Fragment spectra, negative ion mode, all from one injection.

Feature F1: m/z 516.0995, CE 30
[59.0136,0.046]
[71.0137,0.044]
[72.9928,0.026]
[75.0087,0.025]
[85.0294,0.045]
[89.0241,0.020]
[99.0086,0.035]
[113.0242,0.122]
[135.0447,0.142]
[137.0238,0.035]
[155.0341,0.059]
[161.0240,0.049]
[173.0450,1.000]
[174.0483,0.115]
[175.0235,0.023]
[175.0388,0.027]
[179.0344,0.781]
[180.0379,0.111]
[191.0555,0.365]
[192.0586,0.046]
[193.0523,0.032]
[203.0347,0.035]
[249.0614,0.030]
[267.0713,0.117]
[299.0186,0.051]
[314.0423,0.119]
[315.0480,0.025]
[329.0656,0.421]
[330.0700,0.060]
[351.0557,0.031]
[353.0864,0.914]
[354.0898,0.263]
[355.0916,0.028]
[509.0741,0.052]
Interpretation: Reads as multiply charged ion. This ion alone may not settle the call. Estimated probability 0.90. The spectrum may be mixed. RT 193 s.

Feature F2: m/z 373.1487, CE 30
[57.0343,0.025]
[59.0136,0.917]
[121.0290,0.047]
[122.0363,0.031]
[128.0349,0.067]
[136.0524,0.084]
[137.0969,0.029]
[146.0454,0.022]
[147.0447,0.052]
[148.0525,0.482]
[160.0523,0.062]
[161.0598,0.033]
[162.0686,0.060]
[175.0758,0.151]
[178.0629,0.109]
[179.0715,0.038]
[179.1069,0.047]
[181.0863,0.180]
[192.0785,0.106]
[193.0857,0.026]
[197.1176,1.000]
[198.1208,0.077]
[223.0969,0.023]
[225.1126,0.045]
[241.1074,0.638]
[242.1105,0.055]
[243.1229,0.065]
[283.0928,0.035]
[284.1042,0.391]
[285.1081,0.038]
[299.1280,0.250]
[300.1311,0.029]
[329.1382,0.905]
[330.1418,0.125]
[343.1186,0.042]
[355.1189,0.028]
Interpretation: Ion formula probably C17H25O9-. This ion alone may not settle the call. Estimated probability 0.78. The spectrum may be mixed. RT 193 s.
Annotated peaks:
- 284.1042 C17H16O4-•
- 243.1229 C12H19O5- (C5H6O4 lost)
- 241.1074 C12H17O5- (C5H8O4 lost)
- 225.1126 C12H17O4- (C5H8O5 lost)
- 197.1176 C11H17O3- (C6H8O6 lost)
- 192.0785 C11H12O3-•
- 181.0863 C10H13O3- (C7H12O6 lost)
- 179.1069 C11H15O2- (C6H10O7 lost)
- 178.0629 C10H10O3-•
- 175.0758 C11H11O2- (C6H14O7 lost)
- 148.0525 C9H8O2-•
- 147.0447 C9H7O2-
- 121.0290 C7H5O2-
- 59.0136 C2H3O2-

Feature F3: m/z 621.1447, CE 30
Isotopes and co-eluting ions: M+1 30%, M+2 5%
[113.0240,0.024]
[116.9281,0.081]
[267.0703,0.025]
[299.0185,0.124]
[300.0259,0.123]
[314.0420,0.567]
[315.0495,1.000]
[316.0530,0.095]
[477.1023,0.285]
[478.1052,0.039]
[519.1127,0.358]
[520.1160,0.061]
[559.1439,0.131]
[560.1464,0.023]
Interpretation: [M-H]- of C28H30O16; a weak lead is COc1cc(-c2oc3cc(O)cc(O)c3c(=O)c2OC2OC(COC(=O)CC(C)(O)CC(=O)O)C(O)C(O)C2O)ccc1O or something close to it. Estimated probability 0.52. RT 194 s.
Annotated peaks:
- 559.1439 C27H27O13- (CH2O3 lost)
- 519.1127 C24H23O13- (C4H6O3 lost)
- 477.1023 C22H21O12- (C6H8O4 lost)
- 315.0495 C16H11O7-
- 314.0420 C16H10O7-•
- 300.0259 C15H8O7-•

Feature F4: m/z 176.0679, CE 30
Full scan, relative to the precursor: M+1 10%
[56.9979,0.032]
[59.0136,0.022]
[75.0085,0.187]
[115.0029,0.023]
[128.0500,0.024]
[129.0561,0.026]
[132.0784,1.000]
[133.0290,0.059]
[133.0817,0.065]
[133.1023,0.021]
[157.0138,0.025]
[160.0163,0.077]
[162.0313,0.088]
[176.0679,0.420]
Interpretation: Precursor loses CO2 to 132.0784. Small ions: 75.0085 C2H3O3-. RT 195 s.

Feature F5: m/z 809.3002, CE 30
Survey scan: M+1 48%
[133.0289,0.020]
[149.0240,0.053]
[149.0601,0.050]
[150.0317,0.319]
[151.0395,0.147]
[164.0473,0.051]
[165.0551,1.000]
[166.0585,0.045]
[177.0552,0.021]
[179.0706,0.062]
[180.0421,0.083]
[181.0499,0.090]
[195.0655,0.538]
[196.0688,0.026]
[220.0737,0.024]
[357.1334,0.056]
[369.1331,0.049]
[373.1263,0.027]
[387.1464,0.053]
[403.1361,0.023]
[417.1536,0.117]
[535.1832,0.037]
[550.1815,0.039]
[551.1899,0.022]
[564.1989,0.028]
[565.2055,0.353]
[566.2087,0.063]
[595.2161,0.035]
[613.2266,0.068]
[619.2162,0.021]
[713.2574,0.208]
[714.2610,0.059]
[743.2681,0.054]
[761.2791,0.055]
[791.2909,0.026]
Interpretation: [M-H]- of C42H50O16; a weak lead is COc1cc(C(O)C(CO)Oc2c(OC)cc(C3OCC4C(c5cc(OC)c(OC(CO)C(O)c6ccc(O)c(OC)c6)c(OC)c5)OCC34)cc2OC)ccc1O or something close to it. Estimated probability 0.52. RT 196 s.
Chance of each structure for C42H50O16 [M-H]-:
- COc1cc(C(O)C(CO)Oc2c(OC)cc(C3OCC4C(c5cc(OC)c(OC(CO)C(O)c6ccc(O)c(OC)c6)c(OC)c5)OCC34)cc2OC)ccc1O 17%
- COc1cc(C(O)C(CO)Oc2ccc(C(O)C(CO)Oc3c(OC)cc(C4OCC5C(c6cc(OC)c(O)c(OC)c6)OCC45)cc3OC)cc2OC)ccc1O 8%
- COc1cc(C(O)C(CO)Oc2c(OC)cc(C3OCC4C(c5cc(OC)c(OC(CO)C(O)c6cccc(O)c6OC)c(OC)c5)OCC34)cc2OC)ccc1O 3%
- something else 72%
Annotated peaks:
- 761.2791 C41H45O14- (CH4O2 lost)
- 743.2681 C41H43O13- (CH6O3 lost)
- 713.2574 C40H41O12- (C2H8O4 lost)
- 613.2266 C32H37O12- (C10H12O4 lost)
- 565.2055 C31H33O10-
- 417.1536 C22H25O8-
- 369.1331 C21H21O6-
- 357.1334 C20H21O6-
- 195.0655 C10H11O4-
- 181.0499 C9H9O4-
- 179.0706 C10H11O3-
- 165.0551 C9H9O3-
- 151.0395 C8H7O3-
- 150.0317 C8H6O3-•
- 149.0601 C9H9O2-
- 149.0240 C8H5O3-

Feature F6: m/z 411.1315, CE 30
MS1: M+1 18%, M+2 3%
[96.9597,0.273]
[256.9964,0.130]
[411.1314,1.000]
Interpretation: Ion formula probably C16H27O10S-. Estimated probability 0.81. RT 196 s.
Annotated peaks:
- 411.1314 C16H27O10S- (precursor)
- 256.9964 C6H9O9S- (C10H18O lost)
- 96.9597 HO4S-

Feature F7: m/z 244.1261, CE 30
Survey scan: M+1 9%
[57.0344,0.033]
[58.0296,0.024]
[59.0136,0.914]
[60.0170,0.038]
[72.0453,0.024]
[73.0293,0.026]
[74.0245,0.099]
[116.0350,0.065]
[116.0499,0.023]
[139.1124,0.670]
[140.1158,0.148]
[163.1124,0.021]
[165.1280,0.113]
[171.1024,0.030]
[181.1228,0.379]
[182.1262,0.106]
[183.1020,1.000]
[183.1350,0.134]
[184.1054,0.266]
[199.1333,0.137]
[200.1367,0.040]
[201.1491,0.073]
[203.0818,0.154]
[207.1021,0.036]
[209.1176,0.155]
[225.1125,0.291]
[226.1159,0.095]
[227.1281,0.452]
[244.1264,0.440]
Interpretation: The ion is C12H19O5-. What was isolated is the M+1 isotope of that ion. Estimated probability 0.98. RT 198 s.

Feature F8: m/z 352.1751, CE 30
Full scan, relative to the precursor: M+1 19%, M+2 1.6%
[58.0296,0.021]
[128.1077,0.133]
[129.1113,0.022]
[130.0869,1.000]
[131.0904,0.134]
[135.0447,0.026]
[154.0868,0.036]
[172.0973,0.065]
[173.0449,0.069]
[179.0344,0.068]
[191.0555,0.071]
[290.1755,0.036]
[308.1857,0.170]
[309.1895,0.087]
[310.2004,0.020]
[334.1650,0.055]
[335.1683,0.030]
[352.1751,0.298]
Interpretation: [M-H]- of C18H27NO6; a weak lead is CCC(C)C(NC(=O)CC1CCC(=O)C1CC=CCC(=O)O)C(=O)O or something close to it. Likely class: Carboxylic acids and derivatives. Estimated probability 0.51. RT 199 s.
Chance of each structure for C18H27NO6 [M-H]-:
- CCC(C)C(NC(=O)CC1CCC(=O)C1CC=CCC(=O)O)C(=O)O 37%
- something else 63%
Annotated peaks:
- 352.1751 C18H26NO6- (precursor)
- 334.1650 C18H24NO5- (H2O lost)
- 308.1857 C17H26NO4- (CO2 lost)
- 191.0555 C7H11O6- (C11H15N lost)
- 179.0344 C9H7O4- (C9H19NO2 lost)
- 173.0449 C7H9O5- (C11H17NO lost)
- 172.0973 C8H14NO3- (C10H12O3 lost)
- 130.0869 C6H12NO2-
- 128.1077 C7H14NO-

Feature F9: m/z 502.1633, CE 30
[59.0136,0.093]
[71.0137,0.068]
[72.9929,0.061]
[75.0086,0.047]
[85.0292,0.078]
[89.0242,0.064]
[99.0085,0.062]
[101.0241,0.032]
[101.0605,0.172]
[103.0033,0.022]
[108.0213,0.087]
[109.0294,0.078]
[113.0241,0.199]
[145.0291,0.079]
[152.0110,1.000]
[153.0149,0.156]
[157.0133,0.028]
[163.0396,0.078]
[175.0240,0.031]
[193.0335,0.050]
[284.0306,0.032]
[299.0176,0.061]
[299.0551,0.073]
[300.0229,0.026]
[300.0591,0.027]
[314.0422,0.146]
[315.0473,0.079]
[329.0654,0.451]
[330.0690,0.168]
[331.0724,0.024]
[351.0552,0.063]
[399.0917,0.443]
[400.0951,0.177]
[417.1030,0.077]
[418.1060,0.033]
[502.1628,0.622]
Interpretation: Ion C22H29O13-, likely [M-H]- of C22H30O13; structure open. What was isolated is the M+1 isotope of that ion. Estimated probability 0.87. The spectrum may be mixed. RT 200 s.

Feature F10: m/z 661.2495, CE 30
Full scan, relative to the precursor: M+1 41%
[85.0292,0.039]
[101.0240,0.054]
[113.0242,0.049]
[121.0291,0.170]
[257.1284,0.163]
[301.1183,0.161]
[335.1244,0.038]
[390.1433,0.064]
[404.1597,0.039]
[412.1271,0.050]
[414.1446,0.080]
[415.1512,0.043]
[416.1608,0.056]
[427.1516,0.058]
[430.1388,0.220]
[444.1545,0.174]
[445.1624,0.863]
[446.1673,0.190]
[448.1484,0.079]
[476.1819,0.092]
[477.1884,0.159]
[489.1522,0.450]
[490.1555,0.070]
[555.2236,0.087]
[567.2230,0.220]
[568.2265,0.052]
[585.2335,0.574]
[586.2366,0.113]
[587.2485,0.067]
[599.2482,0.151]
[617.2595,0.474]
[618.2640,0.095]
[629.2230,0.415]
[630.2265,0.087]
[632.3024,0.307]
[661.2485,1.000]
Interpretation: Ion C34H37N4O10-, likely [M-H]- of C34H38N4O10; structure open. Estimated probability 0.82. RT 200 s.
Chance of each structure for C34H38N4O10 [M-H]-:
- COC(=O)C1C(=O)c2c([nH]c(Cc3[nH]c(C=O)c(C)c3CCO)c2C)C1=C1N=C(C=C2C=C(C(O)CO)C(=O)N2)C(C)C1CCC(=O)O (in silico) 17%
- something else 83%
Annotated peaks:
- 661.2485 C34H37N4O10- (precursor)
- 629.2230 C33H33N4O9- (CH4O lost)
- 617.2595 C33H37N4O8- (CO2 lost)
- 599.2482 C33H35N4O7- (CH2O3 lost)
- 587.2485 C32H35N4O7- (C2H2O3 lost)
- 585.2335 C32H33N4O7- (C2H4O3 lost)
- 555.2236 C31H31N4O6- (C3H6O4 lost)
- 489.1522 C26H23N3O7-•
- 477.1884 C26H27N3O6-•
- 476.1819 C26H26N3O6- (C8H11NO4 lost)
- 445.1624 C25H23N3O5-•
- 444.1545 C25H22N3O5-
- 430.1388 C24H20N3O5-
- 416.1608 C24H22N3O4-
- 414.1446 C24H20N3O4-
- 404.1597 C23H22N3O4-
- 335.1244 C16H19N2O6-
- 301.1183 C16H17N2O4-
- 257.1284 C15H17N2O2-
- 121.0291 C7H5O2-
- 113.0242 C5H5O3-
- 101.0240 C4H5O3-
- 85.0292 C4H5O2-

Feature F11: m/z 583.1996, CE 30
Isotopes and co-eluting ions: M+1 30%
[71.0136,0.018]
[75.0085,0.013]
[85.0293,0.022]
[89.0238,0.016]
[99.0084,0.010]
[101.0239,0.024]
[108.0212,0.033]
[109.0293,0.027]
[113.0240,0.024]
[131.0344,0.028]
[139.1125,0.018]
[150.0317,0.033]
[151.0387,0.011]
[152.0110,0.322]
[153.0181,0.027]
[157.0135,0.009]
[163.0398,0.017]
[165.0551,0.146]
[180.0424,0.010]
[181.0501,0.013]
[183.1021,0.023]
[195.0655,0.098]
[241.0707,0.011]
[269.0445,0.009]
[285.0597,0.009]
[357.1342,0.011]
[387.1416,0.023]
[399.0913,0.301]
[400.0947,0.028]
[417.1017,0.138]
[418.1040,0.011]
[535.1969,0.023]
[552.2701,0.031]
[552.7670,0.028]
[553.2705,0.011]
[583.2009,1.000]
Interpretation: Small ions: 139.1125 C9H15O-, 131.0344 C5H7O4-, 113.0240 C5H5O3-, 109.0293 C6H5O2-, 101.0239 C4H5O3-, 85.0293 C4H5O2-, 71.0136 C3H3O2-. Ranked ion formulas (unconfirmed): C32H31N4O5S- (score 0.11, explains 89%). RT 200 s.

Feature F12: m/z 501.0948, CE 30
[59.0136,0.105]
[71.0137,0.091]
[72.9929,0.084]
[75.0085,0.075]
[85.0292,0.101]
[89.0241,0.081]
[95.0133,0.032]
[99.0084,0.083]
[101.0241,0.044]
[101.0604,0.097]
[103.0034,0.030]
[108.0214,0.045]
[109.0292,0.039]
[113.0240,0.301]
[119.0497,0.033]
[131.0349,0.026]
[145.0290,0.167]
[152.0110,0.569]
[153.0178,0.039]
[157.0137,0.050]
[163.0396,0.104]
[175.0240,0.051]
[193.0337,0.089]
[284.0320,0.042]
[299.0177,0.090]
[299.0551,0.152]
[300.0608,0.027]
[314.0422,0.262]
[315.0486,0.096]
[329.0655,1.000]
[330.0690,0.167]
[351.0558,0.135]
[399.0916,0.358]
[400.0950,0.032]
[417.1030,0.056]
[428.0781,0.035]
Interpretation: Small ions: 157.0137 C6H5O5-, 113.0240 C5H5O3-, 101.0604 C5H9O2-, 99.0084 C4H3O3-, 89.0241 C3H5O3-, 85.0292 C4H5O2-, 75.0085 C2H3O3-, 72.9929 C2HO3-, 71.0137 C3H3O2-, 59.0136 C2H3O2-. The spectrum may be mixed. RT 201 s.

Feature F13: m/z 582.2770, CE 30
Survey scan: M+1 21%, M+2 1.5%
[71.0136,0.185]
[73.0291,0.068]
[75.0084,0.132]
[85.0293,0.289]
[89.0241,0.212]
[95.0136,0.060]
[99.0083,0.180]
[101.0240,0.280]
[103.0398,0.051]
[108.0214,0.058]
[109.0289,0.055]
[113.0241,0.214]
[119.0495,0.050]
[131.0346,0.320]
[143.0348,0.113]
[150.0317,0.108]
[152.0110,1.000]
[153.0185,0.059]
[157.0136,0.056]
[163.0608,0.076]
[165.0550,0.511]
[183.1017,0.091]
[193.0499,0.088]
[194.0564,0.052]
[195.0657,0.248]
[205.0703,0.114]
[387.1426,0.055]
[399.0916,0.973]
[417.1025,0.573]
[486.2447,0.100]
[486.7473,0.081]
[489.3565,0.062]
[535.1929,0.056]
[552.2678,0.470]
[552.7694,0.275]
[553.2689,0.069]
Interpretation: Reads as multiply charged ion. This ion alone may not settle the call. Estimated probability 0.90. RT 201 s.

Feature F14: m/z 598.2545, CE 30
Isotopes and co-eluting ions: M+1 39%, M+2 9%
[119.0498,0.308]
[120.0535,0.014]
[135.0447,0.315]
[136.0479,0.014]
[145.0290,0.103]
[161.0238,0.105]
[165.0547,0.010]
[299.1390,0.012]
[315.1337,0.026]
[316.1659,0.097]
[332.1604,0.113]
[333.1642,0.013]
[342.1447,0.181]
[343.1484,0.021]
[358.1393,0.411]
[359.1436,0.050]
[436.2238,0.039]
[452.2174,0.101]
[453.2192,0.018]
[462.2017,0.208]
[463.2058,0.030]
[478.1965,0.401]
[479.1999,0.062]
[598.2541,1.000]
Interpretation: Ranked ion formulas (unconfirmed): C34H36N3O7- (score 0.09, explains 95%). RT 201 s.

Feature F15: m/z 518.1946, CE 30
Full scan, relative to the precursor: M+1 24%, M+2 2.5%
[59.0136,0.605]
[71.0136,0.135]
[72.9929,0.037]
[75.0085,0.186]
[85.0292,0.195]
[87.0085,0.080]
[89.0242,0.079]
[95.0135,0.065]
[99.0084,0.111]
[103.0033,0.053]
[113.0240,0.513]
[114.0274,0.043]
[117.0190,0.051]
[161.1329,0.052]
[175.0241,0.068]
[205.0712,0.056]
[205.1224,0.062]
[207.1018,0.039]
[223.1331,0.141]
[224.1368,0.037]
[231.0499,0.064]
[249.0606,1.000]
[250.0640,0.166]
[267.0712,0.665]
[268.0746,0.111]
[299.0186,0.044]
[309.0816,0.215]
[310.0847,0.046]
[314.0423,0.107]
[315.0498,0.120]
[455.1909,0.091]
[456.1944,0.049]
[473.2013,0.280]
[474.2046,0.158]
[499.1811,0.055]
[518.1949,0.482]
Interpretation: Ion C23H33O13-, likely [M-H]- of C23H34O13; structure open. What was isolated is the M+1 isotope of that ion. Estimated probability 0.92. RT 201 s.

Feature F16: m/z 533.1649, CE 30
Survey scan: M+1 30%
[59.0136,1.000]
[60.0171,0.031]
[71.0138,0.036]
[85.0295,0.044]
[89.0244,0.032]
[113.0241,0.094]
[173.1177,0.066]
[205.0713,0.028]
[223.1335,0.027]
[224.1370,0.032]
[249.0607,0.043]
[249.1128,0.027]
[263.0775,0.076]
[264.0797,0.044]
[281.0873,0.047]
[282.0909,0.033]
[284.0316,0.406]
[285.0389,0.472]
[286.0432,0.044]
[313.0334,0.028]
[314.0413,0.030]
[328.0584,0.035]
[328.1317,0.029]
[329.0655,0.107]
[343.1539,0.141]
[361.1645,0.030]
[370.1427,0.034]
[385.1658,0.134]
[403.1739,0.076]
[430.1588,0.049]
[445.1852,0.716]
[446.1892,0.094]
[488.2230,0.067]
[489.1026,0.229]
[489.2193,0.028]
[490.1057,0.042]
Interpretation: Small ions: 173.1177 C9H17O3-, 113.0241 C5H5O3-, 59.0136 C2H3O2-. RT 202 s.

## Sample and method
Organism or sample type: Medicago sativa (alfalfa silage)
Acquired on: Thermo Orbitrap Exploris 120
Preparation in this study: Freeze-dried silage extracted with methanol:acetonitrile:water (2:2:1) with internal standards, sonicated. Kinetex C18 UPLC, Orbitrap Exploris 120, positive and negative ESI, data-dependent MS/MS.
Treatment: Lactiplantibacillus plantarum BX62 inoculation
Material: alfalfa silage
Method: negative mode
Sample: factor: BX62 inoculation; sample source: BX62 Silage
Data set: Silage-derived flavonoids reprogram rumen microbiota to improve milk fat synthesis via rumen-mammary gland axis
